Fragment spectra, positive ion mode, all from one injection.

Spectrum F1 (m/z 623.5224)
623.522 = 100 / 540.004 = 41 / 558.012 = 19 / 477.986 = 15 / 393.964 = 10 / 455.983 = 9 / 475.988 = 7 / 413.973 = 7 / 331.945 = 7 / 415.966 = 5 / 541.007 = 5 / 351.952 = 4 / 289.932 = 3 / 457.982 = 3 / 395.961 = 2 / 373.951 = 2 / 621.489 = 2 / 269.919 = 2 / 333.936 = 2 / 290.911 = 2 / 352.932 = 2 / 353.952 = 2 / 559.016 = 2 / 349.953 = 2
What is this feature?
Reads as inorganic or metal-containing ion. This scan alone may not settle the call. It comes off at 512 s.

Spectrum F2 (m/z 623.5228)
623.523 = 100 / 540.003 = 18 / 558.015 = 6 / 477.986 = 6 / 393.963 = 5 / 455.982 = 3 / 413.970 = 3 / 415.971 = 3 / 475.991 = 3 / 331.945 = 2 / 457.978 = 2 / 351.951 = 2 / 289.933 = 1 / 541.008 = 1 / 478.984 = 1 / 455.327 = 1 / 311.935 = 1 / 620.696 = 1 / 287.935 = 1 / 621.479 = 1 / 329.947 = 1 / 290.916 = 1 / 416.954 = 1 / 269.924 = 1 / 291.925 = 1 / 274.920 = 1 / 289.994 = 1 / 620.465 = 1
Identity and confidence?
Reads as inorganic or metal-containing ion. This scan alone may not settle the call. It comes off at 519 s.

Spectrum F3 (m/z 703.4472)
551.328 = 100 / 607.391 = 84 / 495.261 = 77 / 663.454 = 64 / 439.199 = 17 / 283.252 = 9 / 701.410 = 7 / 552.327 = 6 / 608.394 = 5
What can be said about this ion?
Tentative composition C42H65NaO5P+. It comes off at 508 s.
Assigned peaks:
- 551.328: C34H48O4P+
- 607.391: C38H56O4P+ (C4H9NaO lost)
- 663.454: C42H64O4P+ (HNaO lost)

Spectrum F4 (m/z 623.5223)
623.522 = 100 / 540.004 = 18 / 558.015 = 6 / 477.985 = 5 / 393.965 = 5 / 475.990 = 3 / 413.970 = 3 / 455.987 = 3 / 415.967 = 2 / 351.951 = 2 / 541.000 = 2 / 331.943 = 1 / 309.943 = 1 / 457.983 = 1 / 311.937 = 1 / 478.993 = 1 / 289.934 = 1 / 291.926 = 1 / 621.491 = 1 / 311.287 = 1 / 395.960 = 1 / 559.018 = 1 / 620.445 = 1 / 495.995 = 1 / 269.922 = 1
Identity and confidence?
Reads as inorganic or metal-containing ion. This scan alone may not settle the call. It comes off at 517 s.

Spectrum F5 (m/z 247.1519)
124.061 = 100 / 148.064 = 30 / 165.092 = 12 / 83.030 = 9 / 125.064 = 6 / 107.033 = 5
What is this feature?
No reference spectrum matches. Formula: undetermined. It comes off at 514 s.

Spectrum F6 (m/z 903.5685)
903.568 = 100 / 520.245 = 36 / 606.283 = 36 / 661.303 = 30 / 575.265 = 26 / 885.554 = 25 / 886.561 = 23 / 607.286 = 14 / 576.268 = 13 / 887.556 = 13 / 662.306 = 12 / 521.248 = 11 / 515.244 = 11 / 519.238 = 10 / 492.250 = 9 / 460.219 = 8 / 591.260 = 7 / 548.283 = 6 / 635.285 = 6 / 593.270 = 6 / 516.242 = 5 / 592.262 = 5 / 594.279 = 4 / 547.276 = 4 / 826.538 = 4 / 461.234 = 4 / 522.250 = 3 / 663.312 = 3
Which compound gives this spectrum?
Ion C55H75N4O7+, likely [M+H]+ of C55H74N4O7; structure open. Likely class: Tetrapyrroles and derivatives. This scan alone may not settle the call. It comes off at 530 s.
Assigned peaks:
- 460.219: C36H28+•
- 461.234: C30H29N4O+
- 492.250: C28H34N3O5+
- 516.242: C34H32N2O3+•
- 575.265: C35H35N4O4+
- 591.260: C35H35N4O5+
- 635.285: C37H39N4O6+
- 661.303: C39H41N4O6+
- 885.554: C55H73N4O6+ (H2O lost)
- 886.561: C55H74N4O6+•
- 903.568: C55H75N4O7+ precursor

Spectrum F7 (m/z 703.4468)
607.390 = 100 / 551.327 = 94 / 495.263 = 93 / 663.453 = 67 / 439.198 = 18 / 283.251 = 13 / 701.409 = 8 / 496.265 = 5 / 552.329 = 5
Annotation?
Tentative composition C42H65NaO5P+. It comes off at 506 s.
Assigned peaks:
- 495.263: C28H41NaO4P+

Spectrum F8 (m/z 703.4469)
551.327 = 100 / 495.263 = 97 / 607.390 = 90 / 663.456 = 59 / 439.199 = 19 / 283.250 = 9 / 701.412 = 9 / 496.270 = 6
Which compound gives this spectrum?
Tentative composition C42H65NaO5P+. It comes off at 509 s.
Assigned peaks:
- 495.263: C28H41NaO4P+
- 663.456: C42H64O4P+ (HNaO lost)

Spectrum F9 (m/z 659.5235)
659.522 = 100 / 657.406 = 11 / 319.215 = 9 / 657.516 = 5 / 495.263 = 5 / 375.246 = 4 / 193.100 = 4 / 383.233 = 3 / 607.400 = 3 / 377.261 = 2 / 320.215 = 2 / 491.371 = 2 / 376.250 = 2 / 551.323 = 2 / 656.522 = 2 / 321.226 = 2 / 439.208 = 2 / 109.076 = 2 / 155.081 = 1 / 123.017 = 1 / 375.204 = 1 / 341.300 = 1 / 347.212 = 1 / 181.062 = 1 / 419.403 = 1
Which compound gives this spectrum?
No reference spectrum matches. Formula: undetermined. Fragments with one fitting formula: 155.081 C7H11N2O2+, 109.076 C6H9N2+. It comes off at 494 s.

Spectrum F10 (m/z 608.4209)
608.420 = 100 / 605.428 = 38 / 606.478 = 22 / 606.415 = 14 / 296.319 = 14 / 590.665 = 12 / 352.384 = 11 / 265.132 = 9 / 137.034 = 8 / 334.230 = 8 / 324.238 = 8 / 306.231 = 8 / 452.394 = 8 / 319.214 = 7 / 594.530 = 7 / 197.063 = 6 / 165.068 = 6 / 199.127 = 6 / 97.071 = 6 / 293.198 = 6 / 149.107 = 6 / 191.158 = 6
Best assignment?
Tentative composition C36H60NNaO3P+. Another ion of the same compound would help confirm this. It comes off at 479 s.

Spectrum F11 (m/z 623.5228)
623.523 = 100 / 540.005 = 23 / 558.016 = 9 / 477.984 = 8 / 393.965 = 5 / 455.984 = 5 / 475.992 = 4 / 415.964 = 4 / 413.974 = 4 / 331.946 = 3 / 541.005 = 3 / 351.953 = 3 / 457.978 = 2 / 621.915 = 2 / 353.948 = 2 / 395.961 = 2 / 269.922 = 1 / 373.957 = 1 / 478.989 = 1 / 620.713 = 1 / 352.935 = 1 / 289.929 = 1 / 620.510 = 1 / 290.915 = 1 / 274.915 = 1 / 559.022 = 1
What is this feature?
Reads as inorganic or metal-containing ion. This scan alone may not settle the call. It comes off at 514 s.

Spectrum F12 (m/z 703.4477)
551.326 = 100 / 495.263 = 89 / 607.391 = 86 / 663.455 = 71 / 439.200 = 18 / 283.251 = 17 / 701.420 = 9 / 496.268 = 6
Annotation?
Tentative composition C42H65NaO5P+. It comes off at 505 s.
Assigned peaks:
- 439.200: C24H33NaO4P+
- 495.263: C28H41NaO4P+
- 551.326: C32H49NaO4P+
- 607.391: C38H56O4P+ (C4H9NaO lost)
- 663.455: C42H64O4P+ (HNaO lost)

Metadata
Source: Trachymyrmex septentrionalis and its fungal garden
Instrument: impact HD
Study design: Extracts of Trachymyrmex septentrionalis fungus gardens were collected on sampling trips in New Jersey (2017) and North Carolina (2019) and profiled by LC-MS/MS. The design is observational, comparing sampling region and garden chamber, with blanks, QC and standards included.
Latitude and longitude as deposited: 34.70 N, 78.62 W
Extract: dichloromethane:methanol 2:1
Chamber: bottom
Material: fungus garden
Project: Trachymyrmex septentrionalis fungus gardens - NJ2017-NC2019
Repository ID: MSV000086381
